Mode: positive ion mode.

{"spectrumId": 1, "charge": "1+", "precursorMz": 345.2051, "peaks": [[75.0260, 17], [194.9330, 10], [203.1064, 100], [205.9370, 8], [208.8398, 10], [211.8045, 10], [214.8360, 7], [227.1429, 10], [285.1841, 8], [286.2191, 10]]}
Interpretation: Assigned ions: 227.1429 C16H19O+, 203.1064 C13H15O2+. Ion C21H29O4+, likely [M+H]+ of C21H28O4; structure open. Class: Prenol lipids. RT 627 s.
Possible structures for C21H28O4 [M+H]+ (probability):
  Methyl 15-hydroxy-7-oxodehydroabietate, COC(=O)C1(C)CCCC2(C)c3ccc(C(C)(C)O)cc3C(=O)CC12: 0.44
  COC(=O)C1(C)CCCC2(C)c3cc(OC)c(C(C)=O)cc3CCC12: 0.10
  COC(=O)C1(C)CCCC2(C)c3cc(O)c(C(C)C)cc3C(=O)CC12: 0.05
  none of these: 0.41

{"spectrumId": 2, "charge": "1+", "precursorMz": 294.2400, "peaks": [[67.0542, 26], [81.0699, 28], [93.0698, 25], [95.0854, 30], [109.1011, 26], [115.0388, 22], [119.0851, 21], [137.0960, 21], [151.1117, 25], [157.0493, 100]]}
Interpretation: By mass alone: 93.0698 C7H9+, 81.0699 C6H9+, 67.0542 C5H7+. Formula: undetermined. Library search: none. RT 628 s.

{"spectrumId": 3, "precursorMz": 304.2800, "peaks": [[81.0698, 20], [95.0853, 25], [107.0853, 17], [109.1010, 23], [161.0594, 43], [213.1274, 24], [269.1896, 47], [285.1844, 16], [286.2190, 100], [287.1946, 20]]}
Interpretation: By mass alone: 95.0853 C7H11+, 81.0698 C6H9+. Formula: undetermined. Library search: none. RT 628 s.

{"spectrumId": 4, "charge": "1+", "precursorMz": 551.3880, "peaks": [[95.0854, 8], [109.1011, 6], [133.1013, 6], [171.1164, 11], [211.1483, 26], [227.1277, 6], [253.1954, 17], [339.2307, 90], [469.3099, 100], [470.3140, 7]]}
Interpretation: By mass alone: 171.1164 C13H15+, 133.1013 C10H13+, 109.1011 C8H13+, 95.0854 C7H11+. Formula: undetermined. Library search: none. RT 629 s.

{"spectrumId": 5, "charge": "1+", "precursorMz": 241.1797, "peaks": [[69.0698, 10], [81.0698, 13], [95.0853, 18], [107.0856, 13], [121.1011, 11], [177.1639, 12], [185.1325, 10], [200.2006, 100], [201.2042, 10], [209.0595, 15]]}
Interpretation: Mass differences fit CH2O2 + H2O to 177.1639. Fragment formulas: 107.0856 C8H11+, 95.0853 C7H11+, 81.0698 C6H9+. Ion C14H25O3+, likely [M+H]+ of C14H24O3; structure open. Much of the strong signal is not assigned to this ion. RT 631 s.

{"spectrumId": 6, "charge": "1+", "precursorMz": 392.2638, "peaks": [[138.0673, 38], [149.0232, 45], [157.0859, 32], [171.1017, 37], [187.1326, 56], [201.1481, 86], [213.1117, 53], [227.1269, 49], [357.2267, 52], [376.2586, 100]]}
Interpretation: Mass differences fit H2O + NH3 to 357.2267. Main product ions: 357.2267 C19H33O6+, 213.1117 C11H17O4+, 201.1481 C11H21O3+, 187.1326 C10H19O3+, 171.1017 C9H15O3+, 149.0232 C8H5O3+. Composition C19H38NO7+; not identified further. Class: Glycerolipids. RT 632 s.

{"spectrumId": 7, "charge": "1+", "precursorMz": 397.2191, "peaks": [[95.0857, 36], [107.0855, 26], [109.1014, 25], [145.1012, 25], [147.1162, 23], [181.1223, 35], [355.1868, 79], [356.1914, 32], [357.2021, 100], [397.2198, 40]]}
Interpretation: Composition C19H34NaO7+; not identified further. Class: Glycerolipids. Another ion of the same compound would help confirm this. RT 633 s.

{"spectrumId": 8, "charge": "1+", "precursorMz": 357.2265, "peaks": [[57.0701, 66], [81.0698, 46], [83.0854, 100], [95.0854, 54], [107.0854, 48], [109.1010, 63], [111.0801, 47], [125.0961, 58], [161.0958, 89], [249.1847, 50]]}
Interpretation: Ion formula probably C19H33O6+. The call may need more than this one scan. RT 633 s.

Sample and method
The study covers: Bacteria, Fungi
Instrument: Q Exactive Plus
Run details: method: reverse phase LC-MS/MS, Q Exactive Plus; extract: 50% methanol soak; material: wood shavings extract
Project: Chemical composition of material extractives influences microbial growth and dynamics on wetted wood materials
